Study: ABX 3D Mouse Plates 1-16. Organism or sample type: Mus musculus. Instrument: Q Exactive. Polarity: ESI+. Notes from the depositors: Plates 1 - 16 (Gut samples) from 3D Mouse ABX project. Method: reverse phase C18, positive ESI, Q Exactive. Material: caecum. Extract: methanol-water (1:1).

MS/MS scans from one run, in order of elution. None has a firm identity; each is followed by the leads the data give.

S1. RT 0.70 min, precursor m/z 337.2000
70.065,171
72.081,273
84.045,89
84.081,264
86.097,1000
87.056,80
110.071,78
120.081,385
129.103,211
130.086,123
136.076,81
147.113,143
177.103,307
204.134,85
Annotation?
Low-mass fragments fit 147.113 C6H15N2O2+, 136.076 C8H10NO+, 130.086 C6H12NO2+, 129.103 C6H13N2O+, 120.081 C8H10N+, 110.071 C5H8N3+, 87.056 C3H7N2O+, 86.097 C5H12N+, 84.081 C5H10N+, 84.045 C4H6NO+, 72.081 C4H10N+, 70.065 C4H8N+.

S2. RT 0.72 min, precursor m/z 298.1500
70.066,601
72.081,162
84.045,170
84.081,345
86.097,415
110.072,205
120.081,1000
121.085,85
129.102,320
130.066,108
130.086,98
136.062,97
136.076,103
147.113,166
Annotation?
Low-mass fragments fit 147.113 C6H15N2O2+, 136.062 C5H6N5+, 130.086 C6H12NO2+, 129.102 C6H13N2O+, 110.072 C5H8N3+, 86.097 C5H12N+, 84.081 C5H10N+, 84.045 C4H6NO+, 72.081 C4H10N+, 70.066 C4H8N+. Ranked ion formulas (unconfirmed): C11H24NO8+, score 0.36; C12H20N5O4+, score 0.09.

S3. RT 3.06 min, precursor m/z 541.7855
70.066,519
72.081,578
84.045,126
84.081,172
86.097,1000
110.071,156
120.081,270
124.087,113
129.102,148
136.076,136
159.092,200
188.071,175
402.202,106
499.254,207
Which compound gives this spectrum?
Low-mass fragments fit 159.092 C10H11N2+, 136.076 C8H10NO+, 129.102 C6H13N2O+, 124.087 C6H10N3+, 120.081 C8H10N+, 110.071 C5H8N3+, 86.097 C5H12N+, 84.081 C5H10N+, 84.045 C4H6NO+, 72.081 C4H10N+, 70.066 C4H8N+.

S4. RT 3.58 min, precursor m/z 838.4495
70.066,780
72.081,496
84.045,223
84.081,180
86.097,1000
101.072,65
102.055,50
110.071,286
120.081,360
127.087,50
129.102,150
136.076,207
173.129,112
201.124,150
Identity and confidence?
Low-mass fragments fit 173.129 C8H17N2O2+, 136.076 C8H10NO+, 129.102 C6H13N2O+, 120.081 C8H10N+, 110.071 C5H8N3+, 102.055 C4H8NO2+, 101.072 C4H9N2O+, 86.097 C5H12N+, 84.081 C5H10N+, 84.045 C4H6NO+, 72.081 C4H10N+, 70.066 C4H8N+.

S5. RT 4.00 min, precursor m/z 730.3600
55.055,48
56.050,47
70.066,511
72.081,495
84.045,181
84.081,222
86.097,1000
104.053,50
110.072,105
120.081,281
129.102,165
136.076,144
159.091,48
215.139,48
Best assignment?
Low-mass fragments fit 136.076 C8H10NO+, 129.102 C6H13N2O+, 120.081 C8H10N+, 110.072 C5H8N3+, 86.097 C5H12N+, 84.081 C5H10N+, 84.045 C4H6NO+, 72.081 C4H10N+, 70.066 C4H8N+. Ranked ion formulas (unconfirmed): C30H56N3O17+, score 0.10.

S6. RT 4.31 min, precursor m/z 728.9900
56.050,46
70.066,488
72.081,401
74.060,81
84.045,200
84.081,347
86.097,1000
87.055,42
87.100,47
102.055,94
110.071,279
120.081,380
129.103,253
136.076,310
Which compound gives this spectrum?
Low-mass fragments fit 136.076 C8H10NO+, 129.103 C6H13N2O+, 120.081 C8H10N+, 110.071 C5H8N3+, 102.055 C4H8NO2+, 86.097 C5H12N+, 84.081 C5H10N+, 84.045 C4H6NO+, 74.060 C3H8NO+, 72.081 C4H10N+, 70.066 C4H8N+.

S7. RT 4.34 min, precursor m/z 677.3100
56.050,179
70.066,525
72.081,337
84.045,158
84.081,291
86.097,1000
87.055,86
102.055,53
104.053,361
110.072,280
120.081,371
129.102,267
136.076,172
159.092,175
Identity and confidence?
Low-mass fragments fit 159.092 C10H11N2+, 136.076 C8H10NO+, 129.102 C6H13N2O+, 120.081 C8H10N+, 110.072 C5H8N3+, 102.055 C4H8NO2+, 87.055 C3H7N2O+, 86.097 C5H12N+, 84.081 C5H10N+, 84.045 C4H6NO+, 72.081 C4H10N+, 70.066 C4H8N+, 56.050 C3H6N+.

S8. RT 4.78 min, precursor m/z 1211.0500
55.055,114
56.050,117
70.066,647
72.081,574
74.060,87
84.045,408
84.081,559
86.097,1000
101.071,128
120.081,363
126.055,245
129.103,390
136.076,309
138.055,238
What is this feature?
Low-mass fragments fit 138.055 C7H8NO2+, 136.076 C8H10NO+, 129.103 C6H13N2O+, 126.055 C6H8NO2+, 120.081 C8H10N+, 101.071 C4H9N2O+, 86.097 C5H12N+, 84.081 C5H10N+, 84.045 C4H6NO+, 74.060 C3H8NO+, 72.081 C4H10N+, 70.066 C4H8N+, 56.050 C3H6N+, 55.055 C4H7+.

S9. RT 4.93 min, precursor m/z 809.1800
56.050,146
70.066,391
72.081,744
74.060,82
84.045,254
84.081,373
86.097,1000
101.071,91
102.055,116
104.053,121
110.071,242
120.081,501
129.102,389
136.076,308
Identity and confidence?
Low-mass fragments fit 136.076 C8H10NO+, 129.102 C6H13N2O+, 120.081 C8H10N+, 110.071 C5H8N3+, 102.055 C4H8NO2+, 101.071 C4H9N2O+, 86.097 C5H12N+, 84.081 C5H10N+, 84.045 C4H6NO+, 74.060 C3H8NO+, 72.081 C4H10N+, 70.066 C4H8N+, 56.050 C3H6N+.

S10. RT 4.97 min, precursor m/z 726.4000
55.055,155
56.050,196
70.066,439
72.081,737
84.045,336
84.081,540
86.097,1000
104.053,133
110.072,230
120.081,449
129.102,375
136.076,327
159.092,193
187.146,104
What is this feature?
Low-mass fragments fit 159.092 C10H11N2+, 136.076 C8H10NO+, 129.102 C6H13N2O+, 120.081 C8H10N+, 110.072 C5H8N3+, 86.097 C5H12N+, 84.081 C5H10N+, 84.045 C4H6NO+, 72.081 C4H10N+, 70.066 C4H8N+, 56.050 C3H6N+, 55.055 C4H7+.

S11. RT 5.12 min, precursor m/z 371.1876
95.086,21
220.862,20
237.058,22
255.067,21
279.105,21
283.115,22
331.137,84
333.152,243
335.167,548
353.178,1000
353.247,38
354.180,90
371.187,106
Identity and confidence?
Mass differences fit H2O to 353.178, 2 H2O to 335.167. Ranked ion formulas (unconfirmed): C20H24FN4O2+, score 0.88. Top candidate: [M+H]+ of C20H23FN4O2. If C20H24FN4O2+: peaks explained: 353.178 C20H22FN4O+, 335.167 C20H20FN4+.

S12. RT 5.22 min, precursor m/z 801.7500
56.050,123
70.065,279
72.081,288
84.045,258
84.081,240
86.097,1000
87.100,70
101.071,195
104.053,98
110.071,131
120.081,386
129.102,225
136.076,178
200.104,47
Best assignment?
Low-mass fragments fit 136.076 C8H10NO+, 129.102 C6H13N2O+, 120.081 C8H10N+, 110.071 C5H8N3+, 101.071 C4H9N2O+, 86.097 C5H12N+, 84.081 C5H10N+, 84.045 C4H6NO+, 72.081 C4H10N+, 70.065 C4H8N+, 56.050 C3H6N+.

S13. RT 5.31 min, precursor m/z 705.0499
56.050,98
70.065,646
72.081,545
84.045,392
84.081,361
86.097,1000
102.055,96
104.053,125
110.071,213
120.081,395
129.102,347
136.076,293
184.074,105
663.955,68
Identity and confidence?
Low-mass fragments fit 136.076 C8H10NO+, 129.102 C6H13N2O+, 120.081 C8H10N+, 110.071 C5H8N3+, 102.055 C4H8NO2+, 86.097 C5H12N+, 84.081 C5H10N+, 84.045 C4H6NO+, 72.081 C4H10N+, 70.065 C4H8N+, 56.050 C3H6N+.

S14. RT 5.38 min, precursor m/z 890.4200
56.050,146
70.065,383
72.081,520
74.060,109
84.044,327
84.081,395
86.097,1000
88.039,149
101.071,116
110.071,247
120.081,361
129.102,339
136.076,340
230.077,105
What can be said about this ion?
Low-mass fragments fit 136.076 C8H10NO+, 129.102 C6H13N2O+, 120.081 C8H10N+, 110.071 C5H8N3+, 101.071 C4H9N2O+, 88.039 C3H6NO2+, 86.097 C5H12N+, 84.081 C5H10N+, 84.044 C4H6NO+, 74.060 C3H8NO+, 72.081 C4H10N+, 70.065 C4H8N+, 56.050 C3H6N+.

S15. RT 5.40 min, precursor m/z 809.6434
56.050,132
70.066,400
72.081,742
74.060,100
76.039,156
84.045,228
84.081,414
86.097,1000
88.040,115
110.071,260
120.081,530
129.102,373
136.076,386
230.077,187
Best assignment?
Low-mass fragments fit 136.076 C8H10NO+, 129.102 C6H13N2O+, 120.081 C8H10N+, 110.071 C5H8N3+, 88.040 C3H6NO2+, 86.097 C5H12N+, 84.081 C5H10N+, 84.045 C4H6NO+, 76.039 C2H6NO2+, 74.060 C3H8NO+, 72.081 C4H10N+, 70.066 C4H8N+, 56.050 C3H6N+.

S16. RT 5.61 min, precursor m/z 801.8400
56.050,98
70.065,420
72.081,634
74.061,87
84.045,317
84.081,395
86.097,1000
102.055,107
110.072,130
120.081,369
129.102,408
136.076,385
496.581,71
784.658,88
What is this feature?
Low-mass fragments fit 136.076 C8H10NO+, 129.102 C6H13N2O+, 120.081 C8H10N+, 110.072 C5H8N3+, 102.055 C4H8NO2+, 86.097 C5H12N+, 84.081 C5H10N+, 84.045 C4H6NO+, 74.061 C3H8NO+, 72.081 C4H10N+, 70.065 C4H8N+, 56.050 C3H6N+.

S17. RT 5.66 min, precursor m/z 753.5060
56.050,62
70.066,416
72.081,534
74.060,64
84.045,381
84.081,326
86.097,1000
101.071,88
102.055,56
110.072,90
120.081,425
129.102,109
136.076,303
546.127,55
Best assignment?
Low-mass fragments fit 136.076 C8H10NO+, 129.102 C6H13N2O+, 120.081 C8H10N+, 110.072 C5H8N3+, 102.055 C4H8NO2+, 101.071 C4H9N2O+, 86.097 C5H12N+, 84.081 C5H10N+, 84.045 C4H6NO+, 74.060 C3H8NO+, 72.081 C4H10N+, 70.066 C4H8N+, 56.050 C3H6N+.

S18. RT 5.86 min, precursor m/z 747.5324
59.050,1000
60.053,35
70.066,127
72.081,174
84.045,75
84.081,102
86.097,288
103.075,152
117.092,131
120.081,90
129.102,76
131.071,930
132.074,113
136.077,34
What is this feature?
Best ion formula, uncertain: C36H76NO14+. What was isolated is the M+1 isotope of that ion. Confidence 0.64.

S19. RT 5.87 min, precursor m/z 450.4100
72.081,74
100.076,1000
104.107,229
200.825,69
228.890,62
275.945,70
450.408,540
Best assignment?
Low-mass fragments fit 104.107 C5H14NO+, 100.076 C5H10NO+, 72.081 C4H10N+.

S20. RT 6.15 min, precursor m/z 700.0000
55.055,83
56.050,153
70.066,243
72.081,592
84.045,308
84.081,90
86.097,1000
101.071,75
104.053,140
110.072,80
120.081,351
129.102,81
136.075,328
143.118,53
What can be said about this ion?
Low-mass fragments fit 143.118 C7H15N2O+, 129.102 C6H13N2O+, 120.081 C8H10N+, 110.072 C5H8N3+, 101.071 C4H9N2O+, 86.097 C5H12N+, 84.081 C5H10N+, 84.045 C4H6NO+, 72.081 C4H10N+, 70.066 C4H8N+, 56.050 C3H6N+, 55.055 C4H7+.

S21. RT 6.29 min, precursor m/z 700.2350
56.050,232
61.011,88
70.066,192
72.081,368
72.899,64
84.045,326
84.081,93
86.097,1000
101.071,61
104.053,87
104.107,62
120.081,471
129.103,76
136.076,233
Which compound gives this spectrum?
Low-mass fragments fit 136.076 C8H10NO+, 129.103 C6H13N2O+, 120.081 C8H10N+, 104.107 C5H14NO+, 101.071 C4H9N2O+, 86.097 C5H12N+, 84.081 C5H10N+, 84.045 C4H6NO+, 72.081 C4H10N+, 70.066 C4H8N+, 56.050 C3H6N+.

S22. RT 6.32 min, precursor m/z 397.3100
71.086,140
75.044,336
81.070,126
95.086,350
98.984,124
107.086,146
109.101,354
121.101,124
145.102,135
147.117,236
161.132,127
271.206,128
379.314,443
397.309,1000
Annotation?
Best ion formula, uncertain: C27H41O2+. Confidence 0.84.
Fragment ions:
  397.309 = C27H41O2+ (precursor)
  271.206 = C19H27O+
  161.132 = C12H17+
  147.117 = C11H15+
  145.102 = C11H13+
  121.101 = C9H13+
  109.101 = C8H13+
  107.086 = C8H11+
  95.086 = C7H11+
  81.070 = C6H9+
  75.044 = C3H7O2+
  71.086 = C5H11+

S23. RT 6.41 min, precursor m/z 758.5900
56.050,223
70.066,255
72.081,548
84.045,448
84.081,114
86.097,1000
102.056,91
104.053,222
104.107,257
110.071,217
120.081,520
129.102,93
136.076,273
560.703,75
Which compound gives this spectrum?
Low-mass fragments fit 136.076 C8H10NO+, 129.102 C6H13N2O+, 120.081 C8H10N+, 110.071 C5H8N3+, 104.107 C5H14NO+, 102.056 C4H8NO2+, 86.097 C5H12N+, 84.081 C5H10N+, 84.045 C4H6NO+, 72.081 C4H10N+, 70.066 C4H8N+, 56.050 C3H6N+.

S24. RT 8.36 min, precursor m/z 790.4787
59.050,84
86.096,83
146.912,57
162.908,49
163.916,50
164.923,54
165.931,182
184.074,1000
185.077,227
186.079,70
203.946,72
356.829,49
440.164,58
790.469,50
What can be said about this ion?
Low-mass fragments fit 86.096 C5H12N+, 59.050 C3H7O+.

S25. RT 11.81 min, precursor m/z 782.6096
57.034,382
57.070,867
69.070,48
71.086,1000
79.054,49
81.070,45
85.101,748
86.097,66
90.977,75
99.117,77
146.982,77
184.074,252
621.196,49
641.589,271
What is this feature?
Mass differences fit C2H8NO4P to 641.589. Low-mass fragments fit 99.117 C7H15+, 86.097 C5H12N+, 85.101 C6H13+, 71.086 C5H11+, 57.070 C4H9+, 57.034 C3H5O+.
